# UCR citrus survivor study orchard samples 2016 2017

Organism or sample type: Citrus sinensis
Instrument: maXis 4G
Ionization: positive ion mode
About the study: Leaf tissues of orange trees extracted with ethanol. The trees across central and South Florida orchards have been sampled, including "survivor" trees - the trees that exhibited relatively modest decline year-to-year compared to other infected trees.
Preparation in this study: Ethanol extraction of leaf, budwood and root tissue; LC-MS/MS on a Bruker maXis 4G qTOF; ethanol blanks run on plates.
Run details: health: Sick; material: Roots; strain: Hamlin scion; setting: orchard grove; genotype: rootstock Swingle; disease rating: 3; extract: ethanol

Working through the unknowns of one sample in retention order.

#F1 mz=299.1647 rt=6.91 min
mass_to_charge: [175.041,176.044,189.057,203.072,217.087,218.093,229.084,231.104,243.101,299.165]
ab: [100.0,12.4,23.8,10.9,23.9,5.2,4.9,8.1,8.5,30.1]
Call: Composition C19H23O3+; not identified further. A better scan would help confirm this.

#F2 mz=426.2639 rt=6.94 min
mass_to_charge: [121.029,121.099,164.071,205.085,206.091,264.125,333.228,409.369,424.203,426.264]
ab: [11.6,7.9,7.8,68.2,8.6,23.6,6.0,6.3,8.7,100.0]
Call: Tentative composition C26H36NO4+. (p = 0.56).
Peak assignments: 121.029 C7H5O2+; 164.071 C9H10NO2+; 205.085 C12H13O3+; 264.125 C14H18NO4+; 426.264 C26H36NO4+ precursor

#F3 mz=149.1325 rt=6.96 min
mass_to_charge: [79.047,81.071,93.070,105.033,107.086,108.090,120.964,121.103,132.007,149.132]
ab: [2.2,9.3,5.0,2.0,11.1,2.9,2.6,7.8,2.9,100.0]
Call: Composition C11H17+; not identified further. A better scan would help confirm this. (p = 0.98).
Peak assignments: 93.070 C7H9+ (loss of C4H8); 107.086 C8H11+ (loss of C3H6); 121.103 C9H13+ (loss of C2H4); 149.132 C11H17+ precursor

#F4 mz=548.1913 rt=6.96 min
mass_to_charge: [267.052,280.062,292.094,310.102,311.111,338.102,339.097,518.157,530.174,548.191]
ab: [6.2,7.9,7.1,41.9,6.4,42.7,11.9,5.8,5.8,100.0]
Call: Likely formula C30H29NO9 ([M+H]+, ion C30H30NO9+). A better scan would help confirm this. (p = 0.85).
Possible structures for C30H29NO9 [M+H]+ (probability): COc1cc(C2Oc3ccc4c(=O)c5c(O)cc6c(c5n(C)c4c3OC2CO)C=CC(C)(C)O6)cc(OC)c1O (26%); not listed (74%)
Peak assignments: 267.052 C12H11O7+; 280.062 C16H10NO4+; 311.111 C15H19O7+; 338.102 C19H16NO5+; 548.191 C30H30NO9+ precursor

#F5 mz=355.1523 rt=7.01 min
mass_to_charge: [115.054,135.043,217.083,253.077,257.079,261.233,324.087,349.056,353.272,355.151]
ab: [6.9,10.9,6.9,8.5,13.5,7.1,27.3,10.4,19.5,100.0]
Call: Tentative composition C19H24NaO5+. Another ion of the same compound would help confirm this.

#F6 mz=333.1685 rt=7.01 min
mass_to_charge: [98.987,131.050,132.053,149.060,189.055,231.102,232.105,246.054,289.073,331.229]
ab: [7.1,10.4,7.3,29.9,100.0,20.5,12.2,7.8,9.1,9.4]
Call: Tentative composition C19H25O5+. (p = 0.63).
Peak assignments: 131.050 C9H7O+; 149.060 C9H9O2+; 189.055 C11H9O3+; 231.102 C14H15O3+

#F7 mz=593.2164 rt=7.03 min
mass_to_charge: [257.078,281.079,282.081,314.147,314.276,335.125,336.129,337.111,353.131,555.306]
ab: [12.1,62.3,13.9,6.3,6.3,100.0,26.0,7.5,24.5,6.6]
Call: Likely formula C34H34O8 ([M+Na]+, ion C34H34NaO8+). (p = 0.87).
Peak assignments: 257.078 C13H14NaO4+

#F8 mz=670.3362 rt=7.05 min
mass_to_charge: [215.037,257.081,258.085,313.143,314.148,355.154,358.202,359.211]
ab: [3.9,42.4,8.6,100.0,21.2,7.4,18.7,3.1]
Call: Tentative composition C40H48NO8+. Another ion of the same compound would help confirm this. (p = 0.61).
Peak assignments: 257.081 C15H13O4+; 313.143 C19H21O4+; 355.154 C21H23O5+; 358.202 C21H28NO4+

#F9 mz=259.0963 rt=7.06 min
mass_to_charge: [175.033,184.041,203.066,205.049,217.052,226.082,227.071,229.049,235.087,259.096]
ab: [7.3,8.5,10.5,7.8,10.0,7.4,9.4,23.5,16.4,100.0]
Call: Likely formula C15H14O4 ([M+H]+, ion C15H15O4+).

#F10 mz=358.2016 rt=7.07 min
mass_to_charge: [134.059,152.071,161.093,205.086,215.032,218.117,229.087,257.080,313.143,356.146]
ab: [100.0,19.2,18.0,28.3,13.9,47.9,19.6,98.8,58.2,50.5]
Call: Tentative composition C21H28NO4+. (p = 0.64).
Peak assignments: 134.059 C8H8NO+; 152.071 C8H10NO2+; 205.086 C12H13O3+; 215.032 C12H7O4+; 218.117 C13H16NO2+; 229.087 C14H13O3+; 257.080 C15H13O4+; 313.143 C19H21O4+ (loss of C2H7N)

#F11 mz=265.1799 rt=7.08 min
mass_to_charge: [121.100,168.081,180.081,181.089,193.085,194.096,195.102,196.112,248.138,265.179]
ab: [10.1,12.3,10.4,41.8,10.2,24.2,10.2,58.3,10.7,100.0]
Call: Tentative composition C16H25O3+. Much of the strong signal is not assigned to this ion.

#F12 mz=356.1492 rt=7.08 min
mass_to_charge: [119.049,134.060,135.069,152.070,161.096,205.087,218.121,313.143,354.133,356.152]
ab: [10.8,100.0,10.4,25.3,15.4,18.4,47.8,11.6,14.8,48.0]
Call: Likely formula C20H21NO5 ([M+H]+, ion C20H22NO5+). (p = 0.90).
Peak assignments: 119.049 C8H7O+; 134.060 C8H8NO+; 152.070 C8H10NO2+; 161.096 C11H13O+; 205.087 C12H13O3+; 313.143 C19H21O4+ (loss of HNCO); 356.152 C20H22NO5+ precursor

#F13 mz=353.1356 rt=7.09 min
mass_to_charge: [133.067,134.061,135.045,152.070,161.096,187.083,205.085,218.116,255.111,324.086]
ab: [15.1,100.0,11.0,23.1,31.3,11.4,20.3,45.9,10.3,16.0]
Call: Tentative composition C21H21O5+. A better scan would help confirm this. Much of the strong signal is not assigned to this ion.

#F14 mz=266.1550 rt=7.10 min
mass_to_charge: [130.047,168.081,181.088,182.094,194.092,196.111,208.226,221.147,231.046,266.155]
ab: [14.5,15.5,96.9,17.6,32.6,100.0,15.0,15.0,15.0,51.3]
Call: Tentative composition C18H20NO+.

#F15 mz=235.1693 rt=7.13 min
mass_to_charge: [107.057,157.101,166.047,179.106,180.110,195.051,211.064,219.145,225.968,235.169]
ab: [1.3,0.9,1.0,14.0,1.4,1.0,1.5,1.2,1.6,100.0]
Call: Likely formula C15H22O2 ([M+H]+, ion C15H23O2+). (p = 0.88).
Peak assignments: 157.101 C12H13+ (loss of C3H10O2); 179.106 C11H15O2+ (loss of C4H8); 235.169 C15H23O2+ precursor

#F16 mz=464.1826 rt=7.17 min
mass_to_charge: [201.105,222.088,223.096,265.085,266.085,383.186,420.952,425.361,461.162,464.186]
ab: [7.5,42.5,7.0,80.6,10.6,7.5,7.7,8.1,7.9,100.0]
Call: Candidate ion formulas, none certain: C23H31NO7P+ (score 0.11, explains 63%).

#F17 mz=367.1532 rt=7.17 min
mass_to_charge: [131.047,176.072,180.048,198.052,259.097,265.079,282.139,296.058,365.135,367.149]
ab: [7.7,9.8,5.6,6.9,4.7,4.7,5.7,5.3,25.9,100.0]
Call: Tentative composition C20H24NaO5+. A better scan would help confirm this.

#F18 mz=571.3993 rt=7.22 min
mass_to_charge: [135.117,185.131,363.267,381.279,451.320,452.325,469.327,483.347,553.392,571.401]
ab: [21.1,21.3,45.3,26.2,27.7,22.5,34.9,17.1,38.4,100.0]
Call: Tentative composition C35H55O6+. (p = 0.88).
Peak assignments: 135.117 C10H15+; 185.131 C14H17+; 363.267 C26H35O+; 381.279 C26H37O2+; 451.320 C30H43O3+; 469.327 C30H45O4+; 483.347 C31H47O4+ (loss of C4H8O2); 553.392 C35H53O5+ (loss of H2O); 571.401 C35H55O6+ precursor

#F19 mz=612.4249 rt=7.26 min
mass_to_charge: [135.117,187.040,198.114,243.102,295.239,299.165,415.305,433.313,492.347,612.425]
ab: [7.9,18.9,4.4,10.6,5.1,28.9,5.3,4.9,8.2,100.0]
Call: Tentative composition C37H58NO6+. (p = 0.78).
Peak assignments: 135.117 C10H15+; 187.040 C11H7O3+; 198.114 C10H16NO3+; 243.102 C15H15O3+; 299.165 C19H23O3+; 415.305 C23H43O6+; 433.313 C30H41O2+; 492.347 C32H46NO3+; 612.425 C37H58NO6+ precursor

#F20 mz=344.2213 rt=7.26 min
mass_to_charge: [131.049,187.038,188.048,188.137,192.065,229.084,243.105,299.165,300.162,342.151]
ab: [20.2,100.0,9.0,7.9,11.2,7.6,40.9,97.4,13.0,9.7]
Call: Tentative composition C21H30NO3+. (p = 0.60).
Peak assignments: 131.049 C9H7O+; 187.038 C11H7O3+; 192.065 C10H10NO3+; 299.165 C19H23O3+ (loss of C2H7N)

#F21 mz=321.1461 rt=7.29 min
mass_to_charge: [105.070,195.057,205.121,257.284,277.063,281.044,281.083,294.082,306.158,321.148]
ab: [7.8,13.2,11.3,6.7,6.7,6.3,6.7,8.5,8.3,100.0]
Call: Composition C19H22NaO3+; not identified further. Another ion of the same compound would help confirm this.

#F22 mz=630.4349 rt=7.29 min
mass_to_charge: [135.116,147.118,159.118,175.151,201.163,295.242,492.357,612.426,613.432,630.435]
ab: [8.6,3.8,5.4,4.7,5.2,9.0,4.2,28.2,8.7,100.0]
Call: Tentative composition C37H60NO7+. (p = 0.58).
Possible structures for C37H59NO7 [M+H]+ (probability): CC(=O)OCC1(C)C(OC(C)=O)CCC2(C)C1CCC1(C)C2CC=C2C3C(C(=O)NC(C)CO)(CCC(C)C3(C)O)CCC21C (29%); CC(=O)OCC1(C)C(OC(C)=O)CCC2(C)C1CCC1(C)C2CC=C2C3C(C(=O)NCCCO)(CCC(C)C3(C)O)CCC21C (14%); not listed (57%)
Peak assignments: 135.116 C10H15+; 147.118 C11H15+; 159.118 C12H15+; 201.163 C15H21+; 295.242 C22H31+; 612.426 C37H58NO6+ (loss of H2O); 630.435 C37H60NO7+ precursor

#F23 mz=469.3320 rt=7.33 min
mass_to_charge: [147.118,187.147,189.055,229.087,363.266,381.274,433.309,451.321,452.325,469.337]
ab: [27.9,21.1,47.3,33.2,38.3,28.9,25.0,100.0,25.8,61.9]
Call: Losses from the precursor: H2O to 451.321, 2 H2O to 433.309.

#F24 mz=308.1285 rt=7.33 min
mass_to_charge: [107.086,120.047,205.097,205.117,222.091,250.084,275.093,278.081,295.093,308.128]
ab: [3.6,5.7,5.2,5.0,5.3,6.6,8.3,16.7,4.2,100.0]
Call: Likely formula C19H17NO3 ([M+H]+, ion C19H18NO3+).

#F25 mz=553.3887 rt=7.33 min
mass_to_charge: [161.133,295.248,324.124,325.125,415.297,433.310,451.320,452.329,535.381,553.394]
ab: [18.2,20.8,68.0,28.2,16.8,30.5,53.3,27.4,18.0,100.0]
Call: Tentative composition C35H53O5+. A better scan would help confirm this.

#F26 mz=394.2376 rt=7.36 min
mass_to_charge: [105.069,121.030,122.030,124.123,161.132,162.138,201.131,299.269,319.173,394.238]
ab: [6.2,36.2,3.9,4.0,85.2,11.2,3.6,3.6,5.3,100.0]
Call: Tentative composition C25H32NO3+. (p = 0.81).
Peak assignments: 105.069 C8H9+; 161.132 C12H17+; 394.238 C25H32NO3+ precursor

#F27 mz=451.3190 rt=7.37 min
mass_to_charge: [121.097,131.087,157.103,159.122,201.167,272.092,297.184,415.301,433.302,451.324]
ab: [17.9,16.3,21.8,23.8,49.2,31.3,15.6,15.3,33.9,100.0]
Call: Composition C30H43O3+; not identified further. A better scan would help confirm this. Much of the strong signal is not assigned to this ion.

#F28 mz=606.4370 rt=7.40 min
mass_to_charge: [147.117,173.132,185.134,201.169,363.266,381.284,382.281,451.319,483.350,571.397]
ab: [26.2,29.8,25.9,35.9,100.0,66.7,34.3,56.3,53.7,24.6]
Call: Tentative composition C35H60NO7+. A better scan would help confirm this. Much of the strong signal is not assigned to this ion.

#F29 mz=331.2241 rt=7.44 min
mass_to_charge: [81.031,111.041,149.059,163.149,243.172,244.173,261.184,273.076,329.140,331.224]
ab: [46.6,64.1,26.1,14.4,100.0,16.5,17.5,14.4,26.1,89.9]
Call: Tentative composition C19H32NaO3+. Likely class: Prenol lipids. A better scan would help confirm this. (p = 0.69).
Possible structures for C19H32O3 [M+Na]+ (probability): CC1=CC2C(CC1OC(=O)C(C)C)C(C)CCC2C(C)(C)O (14%); not listed (86%)
Peak assignments: 81.031 C3H6NaO+; 111.041 C4H8NaO2+; 149.059 C9H9O2+; 163.149 C12H19+; 331.224 C19H32NaO3+ precursor

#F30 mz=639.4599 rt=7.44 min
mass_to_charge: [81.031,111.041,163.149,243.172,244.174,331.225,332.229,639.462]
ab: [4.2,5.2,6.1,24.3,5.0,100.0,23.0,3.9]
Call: Tentative composition C38H64NaO6+. (p = 0.51).
Peak assignments: 81.031 C3H6NaO+; 111.041 C4H8NaO2+; 163.149 C12H19+; 243.172 C15H24NaO+; 639.462 C38H64NaO6+ precursor

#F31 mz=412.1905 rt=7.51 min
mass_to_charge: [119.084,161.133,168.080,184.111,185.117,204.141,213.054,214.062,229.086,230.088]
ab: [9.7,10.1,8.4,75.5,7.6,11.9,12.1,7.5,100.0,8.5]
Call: Fragments with one fitting formula: 161.133 C12H17+. Candidate ion formulas, none certain: C19H30N3O5S+ (score 0.11, explains 90%).

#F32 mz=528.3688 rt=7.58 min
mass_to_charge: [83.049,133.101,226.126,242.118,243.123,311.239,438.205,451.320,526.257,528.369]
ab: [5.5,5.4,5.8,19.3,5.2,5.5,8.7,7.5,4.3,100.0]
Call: Tentative composition C32H50NO5+. A better scan would help confirm this. (p = 0.81).
Peak assignments: 83.049 C5H7O+; 133.101 C10H13+; 242.118 C15H16NO2+; 311.239 C22H31O+; 451.320 C30H43O3+ (loss of C2H7NO2); 528.369 C32H50NO5+ precursor

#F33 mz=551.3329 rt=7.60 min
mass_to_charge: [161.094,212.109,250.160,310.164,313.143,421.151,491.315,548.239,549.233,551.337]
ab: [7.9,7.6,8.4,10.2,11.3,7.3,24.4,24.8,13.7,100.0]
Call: Tentative composition C32H48NaO6+. A better scan would help confirm this.

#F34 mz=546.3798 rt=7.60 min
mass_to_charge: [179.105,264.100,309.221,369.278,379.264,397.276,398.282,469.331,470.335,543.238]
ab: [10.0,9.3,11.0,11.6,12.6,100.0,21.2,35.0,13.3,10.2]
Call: Tentative composition C32H52NO6+. (p = 0.60).
Peak assignments: 309.221 C22H29O+; 369.278 C25H37O2+; 397.276 C26H37O3+; 469.331 C30H45O4+ (loss of C2H7NO2)
